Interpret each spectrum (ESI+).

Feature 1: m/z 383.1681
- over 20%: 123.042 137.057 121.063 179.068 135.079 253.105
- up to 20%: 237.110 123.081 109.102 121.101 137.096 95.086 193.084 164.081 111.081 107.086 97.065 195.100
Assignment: Tentative composition C17H28NaO8+. RT 9.7 min.
Fragment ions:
95.086 = C7H11+
97.065 = C6H9O+
107.086 = C8H11+
109.102 = C8H13+
111.081 = C7H11O+
121.063 = C6H10NaO+
121.101 = C9H13+
123.042 = C5H8NaO2+
135.079 = C7H12NaO+
137.057 = C6H10NaO2+
137.096 = C9H13O+
179.068 = C8H12NaO3+
193.084 = C9H14NaO3+ (loss of C8H14O5)
195.100 = C9H16NaO3+ (loss of C8H12O5)
237.110 = C11H18NaO4+ (loss of C6H10O4)
253.105 = C11H18NaO5+ (loss of C6H10O3)

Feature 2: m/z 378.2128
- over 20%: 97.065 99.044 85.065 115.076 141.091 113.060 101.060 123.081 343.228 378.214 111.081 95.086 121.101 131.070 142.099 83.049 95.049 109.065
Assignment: Composition C17H32NO8+; not identified further. This scan alone may not settle the call. RT 9.7 min.
Fragment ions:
83.049 = C5H7O+
85.065 = C5H9O+
95.049 = C6H7O+
95.086 = C7H11+
97.065 = C6H9O+
99.044 = C5H7O2+
101.060 = C5H9O2+
109.065 = C7H9O+
111.081 = C7H11O+
113.060 = C6H9O2+
115.076 = C6H11O2+
121.101 = C9H13+
131.070 = C6H11O3+
141.091 = C8H13O2+
378.214 = C17H32NO8+ precursor

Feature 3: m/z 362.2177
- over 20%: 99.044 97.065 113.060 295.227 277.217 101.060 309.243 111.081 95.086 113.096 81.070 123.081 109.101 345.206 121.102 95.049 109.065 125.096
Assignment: C17H32NO7+; most likely C17H28O7 as [M+NH4]+. No structure assigned. This scan alone may not settle the call. RT 9.6 min.
Fragment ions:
81.070 = C6H9+
95.049 = C6H7O+
95.086 = C7H11+
97.065 = C6H9O+
99.044 = C5H7O2+
101.060 = C5H9O2+
109.065 = C7H9O+
109.101 = C8H13+
111.081 = C7H11O+
113.060 = C6H9O2+
113.096 = C7H13O+
121.102 = C9H13+
125.096 = C8H13O+

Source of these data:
Source given for the study: environmental samples
MS platform: Q Exactive
Study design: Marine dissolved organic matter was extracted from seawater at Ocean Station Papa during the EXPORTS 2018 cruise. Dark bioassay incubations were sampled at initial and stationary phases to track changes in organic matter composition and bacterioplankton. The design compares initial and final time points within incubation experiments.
Preparation in this study: Seawater filtered (0.2 um Sterivex), acidified to pH 2, extracted on PPL cartridges, eluted with methanol; analysed by UHPLC-Q Exactive orbitrap LC-MS/MS.
Setting: dark incubation experiment
Material: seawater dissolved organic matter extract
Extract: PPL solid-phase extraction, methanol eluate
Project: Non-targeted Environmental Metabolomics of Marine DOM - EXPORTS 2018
